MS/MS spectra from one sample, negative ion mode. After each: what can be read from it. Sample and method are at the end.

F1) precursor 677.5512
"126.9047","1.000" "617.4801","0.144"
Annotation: Likely inorganic or metal-containing ion. A better scan would help confirm this. Retention time: 605 s.

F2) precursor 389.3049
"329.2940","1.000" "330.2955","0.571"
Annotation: Tentative composition C25H41O3-. A better scan would help confirm this. Much of the strong signal is not assigned to this ion. Retention time: 610 s.

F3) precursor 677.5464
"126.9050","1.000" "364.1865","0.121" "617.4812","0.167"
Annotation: Likely inorganic or metal-containing ion. A better scan would help confirm this. Retention time: 610 s.

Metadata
Source: Asparagopsis taxiformis
Instrument: Bruker timsTOF
Preparation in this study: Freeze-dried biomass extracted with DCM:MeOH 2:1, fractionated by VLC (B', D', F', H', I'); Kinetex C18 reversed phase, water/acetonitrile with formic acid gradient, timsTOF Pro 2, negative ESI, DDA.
Material: gametophyte thalli
Time: Fall
Sampling year: 2021
Sample: sample source: sample; site: Shikmona
Project: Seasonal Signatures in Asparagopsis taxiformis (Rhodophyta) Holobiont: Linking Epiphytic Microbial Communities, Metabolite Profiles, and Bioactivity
